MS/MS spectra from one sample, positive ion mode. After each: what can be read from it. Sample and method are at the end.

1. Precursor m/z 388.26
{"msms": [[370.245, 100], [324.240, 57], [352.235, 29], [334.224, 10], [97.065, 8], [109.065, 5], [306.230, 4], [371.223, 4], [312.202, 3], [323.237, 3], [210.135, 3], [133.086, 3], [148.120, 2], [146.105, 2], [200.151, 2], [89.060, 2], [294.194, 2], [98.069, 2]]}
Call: By mass alone: 109.065 C7H9O+, 97.065 C6H9O+. Eluted at 5.6 min.

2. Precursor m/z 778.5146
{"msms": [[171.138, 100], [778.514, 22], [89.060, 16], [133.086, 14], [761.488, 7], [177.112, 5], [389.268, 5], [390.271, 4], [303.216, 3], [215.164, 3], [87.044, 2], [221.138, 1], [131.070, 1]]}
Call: By mass alone: 171.138 C10H19O2+, 133.086 C6H13O3+, 89.060 C4H9O2+. Often a marker: 89.060 (polyethylene glycol unit); isomers are possible. Eluted at 5.6 min.

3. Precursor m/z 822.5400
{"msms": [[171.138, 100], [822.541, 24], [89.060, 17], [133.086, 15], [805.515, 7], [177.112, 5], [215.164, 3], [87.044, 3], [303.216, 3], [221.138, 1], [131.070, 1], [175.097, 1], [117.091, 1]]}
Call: By mass alone: 171.138 C10H19O2+, 133.086 C6H13O3+, 89.060 C4H9O2+. Often a marker: 133.086 (polyethylene glycol unit), 89.060 (polyethylene glycol unit); isomers are possible. Eluted at 5.7 min.

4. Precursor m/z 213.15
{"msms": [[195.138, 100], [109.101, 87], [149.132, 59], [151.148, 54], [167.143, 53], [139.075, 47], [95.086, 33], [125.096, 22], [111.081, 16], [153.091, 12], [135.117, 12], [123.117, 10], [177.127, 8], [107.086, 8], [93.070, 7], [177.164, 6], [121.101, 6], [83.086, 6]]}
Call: By mass alone: 167.143 C11H19O+, 151.148 C11H19+, 149.132 C11H17+, 135.117 C10H15+, 125.096 C8H13O+, 123.117 C9H15+, 121.101 C9H13+, 111.081 C7H11O+, 109.101 C8H13+, 107.086 C8H11+, 95.086 C7H11+, 93.070 C7H9+, 83.086 C6H11+. Eluted at 5.7 min.

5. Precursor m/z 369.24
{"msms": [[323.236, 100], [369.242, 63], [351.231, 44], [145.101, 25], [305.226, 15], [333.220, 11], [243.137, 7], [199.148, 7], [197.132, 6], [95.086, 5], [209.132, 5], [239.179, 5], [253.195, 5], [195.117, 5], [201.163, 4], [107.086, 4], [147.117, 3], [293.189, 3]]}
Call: By mass alone: 145.101 C11H13+. Eluted at 5.7 min.

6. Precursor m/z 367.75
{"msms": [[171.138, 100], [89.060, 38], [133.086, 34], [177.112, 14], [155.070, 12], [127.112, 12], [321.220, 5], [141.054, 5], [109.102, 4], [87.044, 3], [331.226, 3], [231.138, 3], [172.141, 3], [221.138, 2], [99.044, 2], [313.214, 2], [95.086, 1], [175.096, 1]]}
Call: By mass alone: 155.070 C8H11O3+, 133.086 C6H13O3+, 127.112 C8H15O+, 89.060 C4H9O2+. Often a marker: 133.086 (polyethylene glycol unit), 89.060 (polyethylene glycol unit); isomers are possible. Eluted at 5.7 min.

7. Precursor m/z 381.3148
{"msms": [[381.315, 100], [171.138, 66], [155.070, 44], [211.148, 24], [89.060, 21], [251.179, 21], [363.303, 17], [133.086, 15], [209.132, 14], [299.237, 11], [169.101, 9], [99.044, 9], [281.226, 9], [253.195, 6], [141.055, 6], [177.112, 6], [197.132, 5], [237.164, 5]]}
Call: By mass alone: 171.138 C10H19O2+, 169.101 C13H13+, 155.070 C8H11O3+, 141.055 C7H9O3+, 133.086 C6H13O3+, 99.044 C5H7O2+, 89.060 C4H9O2+. Often a marker: 133.086 (polyethylene glycol unit), 89.060 (polyethylene glycol unit); isomers are possible. Eluted at 5.7 min.

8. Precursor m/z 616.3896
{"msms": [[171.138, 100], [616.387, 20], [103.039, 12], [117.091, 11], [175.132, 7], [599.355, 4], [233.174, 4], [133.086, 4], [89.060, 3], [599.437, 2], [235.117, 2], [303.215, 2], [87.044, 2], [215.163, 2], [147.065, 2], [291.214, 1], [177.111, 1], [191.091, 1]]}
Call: By mass alone: 171.138 C10H19O2+, 117.091 C6H13O2+, 103.039 C4H7O3+. Eluted at 5.7 min.

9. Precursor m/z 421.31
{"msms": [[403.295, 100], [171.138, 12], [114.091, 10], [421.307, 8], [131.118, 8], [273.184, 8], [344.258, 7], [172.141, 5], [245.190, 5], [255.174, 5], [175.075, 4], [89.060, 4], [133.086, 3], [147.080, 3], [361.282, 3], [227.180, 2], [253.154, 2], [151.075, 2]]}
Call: By mass alone: 171.138 C10H19O2+, 131.118 C6H15N2O+, 114.091 C6H12NO+. Eluted at 5.7 min.

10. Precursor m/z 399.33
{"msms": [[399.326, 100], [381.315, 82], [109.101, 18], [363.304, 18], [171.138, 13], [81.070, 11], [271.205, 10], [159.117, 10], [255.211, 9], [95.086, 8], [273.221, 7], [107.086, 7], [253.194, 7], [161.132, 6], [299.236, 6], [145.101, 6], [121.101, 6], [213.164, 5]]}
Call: By mass alone: 171.138 C10H19O2+, 161.132 C12H17+, 159.117 C12H15+, 121.101 C9H13+, 109.101 C8H13+, 107.086 C8H11+, 95.086 C7H11+, 81.070 C6H9+. Eluted at 5.7 min.

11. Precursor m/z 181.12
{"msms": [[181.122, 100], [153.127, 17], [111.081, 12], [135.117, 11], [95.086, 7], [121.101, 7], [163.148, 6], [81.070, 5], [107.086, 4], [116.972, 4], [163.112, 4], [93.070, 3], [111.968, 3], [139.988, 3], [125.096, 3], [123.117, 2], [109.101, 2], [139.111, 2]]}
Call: By mass alone: 139.111 C9H15O+, 125.096 C8H13O+, 111.081 C7H11O+, 109.101 C8H13+, 107.086 C8H11+. Eluted at 5.7 min.

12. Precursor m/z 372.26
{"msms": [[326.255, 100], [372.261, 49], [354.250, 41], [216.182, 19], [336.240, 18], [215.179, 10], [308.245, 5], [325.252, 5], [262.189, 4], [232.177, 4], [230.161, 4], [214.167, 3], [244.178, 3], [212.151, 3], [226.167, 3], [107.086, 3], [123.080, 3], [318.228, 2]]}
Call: Ion formula probably C24H35O3+. What was isolated is the M+1 isotope of that ion. Eluted at 5.7 min.

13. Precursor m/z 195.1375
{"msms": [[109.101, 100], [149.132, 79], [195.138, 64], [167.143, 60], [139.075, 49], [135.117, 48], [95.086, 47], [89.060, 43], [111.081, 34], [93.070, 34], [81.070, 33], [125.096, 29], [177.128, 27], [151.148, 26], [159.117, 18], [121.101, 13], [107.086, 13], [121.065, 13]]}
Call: By mass alone: 167.143 C11H19O+, 151.148 C11H19+, 149.132 C11H17+, 135.117 C10H15+, 125.096 C8H13O+, 121.101 C9H13+, 121.065 C8H9O+, 111.081 C7H11O+, 109.101 C8H13+, 107.086 C8H11+, 95.086 C7H11+, 93.070 C7H9+, 89.060 C4H9O2+, 81.070 C6H9+. Often a marker: 89.060 (polyethylene glycol unit); isomers are possible. Eluted at 5.7 min.

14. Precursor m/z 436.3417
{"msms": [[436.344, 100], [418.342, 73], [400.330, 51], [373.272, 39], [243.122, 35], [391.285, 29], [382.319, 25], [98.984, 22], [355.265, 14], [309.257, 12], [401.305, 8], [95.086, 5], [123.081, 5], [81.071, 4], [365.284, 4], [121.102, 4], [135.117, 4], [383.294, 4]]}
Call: By mass alone: 135.117 C10H15+, 123.081 C8H11O+, 121.102 C9H13+, 95.086 C7H11+, 81.071 C6H9+. Eluted at 5.8 min.

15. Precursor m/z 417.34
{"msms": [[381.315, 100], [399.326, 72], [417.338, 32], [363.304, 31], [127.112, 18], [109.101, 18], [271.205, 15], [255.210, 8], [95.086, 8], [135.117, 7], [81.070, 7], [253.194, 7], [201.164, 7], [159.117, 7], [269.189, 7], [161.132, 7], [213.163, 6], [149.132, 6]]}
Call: By mass alone: 161.132 C12H17+, 159.117 C12H15+, 149.132 C11H17+, 135.117 C10H15+, 127.112 C8H15O+, 109.101 C8H13+, 95.086 C7H11+, 81.070 C6H9+. Eluted at 5.8 min.

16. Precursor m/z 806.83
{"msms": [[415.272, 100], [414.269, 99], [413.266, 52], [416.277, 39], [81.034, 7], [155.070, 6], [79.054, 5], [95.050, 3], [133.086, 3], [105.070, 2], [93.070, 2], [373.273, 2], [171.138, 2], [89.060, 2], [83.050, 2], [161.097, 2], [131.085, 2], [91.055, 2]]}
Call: By mass alone: 81.034 C5H5O+, 79.054 C6H7+. Eluted at 5.8 min.

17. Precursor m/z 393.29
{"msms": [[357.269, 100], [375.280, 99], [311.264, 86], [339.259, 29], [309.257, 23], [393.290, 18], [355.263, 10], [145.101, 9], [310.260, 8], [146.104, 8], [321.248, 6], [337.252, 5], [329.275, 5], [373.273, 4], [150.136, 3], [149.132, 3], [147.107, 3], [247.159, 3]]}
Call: Ion formula probably C24H39O4+. What was isolated is the M+2 isotope of that ion. Eluted at 5.8 min.

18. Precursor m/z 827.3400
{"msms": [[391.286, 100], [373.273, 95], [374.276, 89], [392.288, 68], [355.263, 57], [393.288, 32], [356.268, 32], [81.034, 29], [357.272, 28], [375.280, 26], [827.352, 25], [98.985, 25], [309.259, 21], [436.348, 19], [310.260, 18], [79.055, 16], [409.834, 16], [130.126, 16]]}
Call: By mass alone: 81.034 C5H5O+. Eluted at 5.8 min.

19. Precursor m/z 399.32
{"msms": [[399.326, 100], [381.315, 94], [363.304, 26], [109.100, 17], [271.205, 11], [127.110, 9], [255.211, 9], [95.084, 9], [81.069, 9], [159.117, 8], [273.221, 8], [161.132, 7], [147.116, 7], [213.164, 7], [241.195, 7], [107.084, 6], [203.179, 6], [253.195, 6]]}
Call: By mass alone: 161.132 C12H17+, 159.117 C12H15+, 147.116 C11H15+. Eluted at 5.8 min.

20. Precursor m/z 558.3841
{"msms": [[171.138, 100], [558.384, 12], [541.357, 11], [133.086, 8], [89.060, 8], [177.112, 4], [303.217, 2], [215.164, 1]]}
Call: By mass alone: 171.138 C10H19O2+, 133.086 C6H13O3+, 89.060 C4H9O2+. Eluted at 5.8 min.

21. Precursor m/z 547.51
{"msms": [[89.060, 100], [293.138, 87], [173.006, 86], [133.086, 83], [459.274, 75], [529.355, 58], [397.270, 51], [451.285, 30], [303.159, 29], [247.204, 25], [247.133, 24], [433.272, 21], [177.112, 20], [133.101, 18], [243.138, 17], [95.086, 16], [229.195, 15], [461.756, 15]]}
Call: By mass alone: 133.101 C10H13+, 133.086 C6H13O3+, 95.086 C7H11+, 89.060 C4H9O2+. Often a marker: 133.086 (polyethylene glycol unit), 89.060 (polyethylene glycol unit); isomers are possible. Eluted at 5.8 min.

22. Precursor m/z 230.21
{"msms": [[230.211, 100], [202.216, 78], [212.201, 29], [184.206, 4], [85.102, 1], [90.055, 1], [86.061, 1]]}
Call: Unknown. Eluted at 5.9 min.

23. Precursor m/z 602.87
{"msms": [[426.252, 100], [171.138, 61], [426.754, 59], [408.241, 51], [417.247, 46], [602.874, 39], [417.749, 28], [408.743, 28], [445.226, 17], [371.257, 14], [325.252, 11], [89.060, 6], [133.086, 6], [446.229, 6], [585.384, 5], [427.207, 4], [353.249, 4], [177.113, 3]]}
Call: By mass alone: 171.138 C10H19O2+, 133.086 C6H13O3+, 89.060 C4H9O2+. Eluted at 5.9 min.

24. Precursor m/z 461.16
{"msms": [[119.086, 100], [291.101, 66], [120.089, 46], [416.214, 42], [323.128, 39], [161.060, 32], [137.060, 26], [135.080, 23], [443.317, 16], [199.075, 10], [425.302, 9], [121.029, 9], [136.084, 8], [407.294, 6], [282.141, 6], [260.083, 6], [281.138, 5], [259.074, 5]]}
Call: By mass alone: 135.080 C9H11O+, 119.086 C9H11+. Eluted at 5.9 min.

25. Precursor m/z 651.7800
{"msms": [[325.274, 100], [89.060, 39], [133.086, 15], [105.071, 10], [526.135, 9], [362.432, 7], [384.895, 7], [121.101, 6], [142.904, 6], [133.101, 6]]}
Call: By mass alone: 133.101 C10H13+, 133.086 C6H13O3+, 121.101 C9H13+, 105.071 C8H9+. Often a marker: 133.086 (polyethylene glycol unit); isomers are possible. Eluted at 5.9 min.

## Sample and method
Species: Homo sapiens
Instrument: Q Exactive
Material: feces
Method: Q Exactive
Data set: AMG SeedGrant
Keywords: fecal, American gut, uk gut
Accession: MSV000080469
